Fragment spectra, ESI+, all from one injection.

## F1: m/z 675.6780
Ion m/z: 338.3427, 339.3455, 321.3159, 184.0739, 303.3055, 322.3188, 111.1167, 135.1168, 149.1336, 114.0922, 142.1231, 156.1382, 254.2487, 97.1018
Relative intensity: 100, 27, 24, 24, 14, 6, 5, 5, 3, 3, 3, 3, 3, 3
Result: Assigned ions: 338.3427 C22H44NO+, 321.3159 C22H41O+, 303.3055 C22H39+. Tentative composition C44H87N2O2+. Estimated probability 0.85. Observed at 9.8 min.

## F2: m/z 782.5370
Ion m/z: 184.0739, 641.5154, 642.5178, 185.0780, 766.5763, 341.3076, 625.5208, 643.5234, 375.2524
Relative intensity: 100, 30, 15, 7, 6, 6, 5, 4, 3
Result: Tentative composition C43H77NO9P+. Class: Glycerophospholipids. Estimated probability 0.74. Observed at 10.2 min.

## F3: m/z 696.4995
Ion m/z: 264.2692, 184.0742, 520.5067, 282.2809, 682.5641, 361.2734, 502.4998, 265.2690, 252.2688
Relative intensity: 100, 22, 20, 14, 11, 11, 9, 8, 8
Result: Main product ions: 361.2734 C23H37O3+, 282.2809 C18H36NO+, 264.2692 C18H34N+. Tentative composition C39H71NO7P+. Class: Glycerophospholipids. Estimated probability 0.68. Observed at 10.5 min.

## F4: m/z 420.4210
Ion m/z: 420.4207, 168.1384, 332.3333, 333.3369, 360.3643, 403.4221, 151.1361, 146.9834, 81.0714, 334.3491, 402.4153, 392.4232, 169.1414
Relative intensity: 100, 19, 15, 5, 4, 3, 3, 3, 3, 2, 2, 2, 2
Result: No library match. Candidate ion formulas, none certain: C28H54NO+ (score 0.83, explains 54%). Top candidate: [M+H]+ of C28H53NO. Under C28H54NO+: main product ions: 360.3643 C25H46N+, 332.3333 C23H42N+, 168.1384 C10H18NO+. Observed at 11.1 min.

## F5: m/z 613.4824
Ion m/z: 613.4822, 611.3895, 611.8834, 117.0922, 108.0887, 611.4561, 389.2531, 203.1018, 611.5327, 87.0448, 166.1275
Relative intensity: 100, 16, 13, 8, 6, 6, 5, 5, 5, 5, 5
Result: Tentative composition C39H65O5+. This scan alone may not settle the call. Observed at 11.2 min.

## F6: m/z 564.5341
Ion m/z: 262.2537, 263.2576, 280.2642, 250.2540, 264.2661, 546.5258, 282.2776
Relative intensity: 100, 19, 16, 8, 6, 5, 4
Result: Fragment formulas: 280.2642 C18H34NO+, 262.2537 C18H32N+. A weak lead: Cer 36:2;O2, C36H69NO3, [M+H]+. Estimated probability 0.64. Observed at 11.5 min.

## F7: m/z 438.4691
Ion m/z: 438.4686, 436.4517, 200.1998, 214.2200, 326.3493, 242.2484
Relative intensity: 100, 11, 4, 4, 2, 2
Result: Tentative composition C29H60NO+. Observed at 11.8 min.

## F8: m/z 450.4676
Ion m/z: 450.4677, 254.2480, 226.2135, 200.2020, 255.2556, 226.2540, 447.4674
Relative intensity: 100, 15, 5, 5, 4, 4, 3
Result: Main product ions: 254.2480 C16H32NO+, 226.2540 C15H32N+, 200.2020 C12H26NO+. Tentative composition C30H60NO+. Estimated probability 0.84. Observed at 12.2 min.
Candidates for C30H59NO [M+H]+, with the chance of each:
- N-[(Z)-octadec-9-enyl]dodecanamide, CCCCCCCCC=CCCCCCCCCNC(=O)CCCCCCCCCCC, p=0.35
- N-octyldocos-13-enamide, CCCCCCCCC=CCCCCCCCCCCCC(=O)NCCCCCCCC, p=0.24
- N-dodecyloctadec-9-enamide, CCCCCCCCC=CCCCCCCCC(=O)NCCCCCCCCCCCC, p=0.17
- not listed, p=0.24

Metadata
Source given for the study: food metagenome
MS platform: maXis
Method: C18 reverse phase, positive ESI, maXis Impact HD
Material: food
Extract: ethanol-water
Data set: GFOP - Food - Plate1-26;28
Keywords: Food, Global FoodOmics, GFOP, Beverage
MassIVE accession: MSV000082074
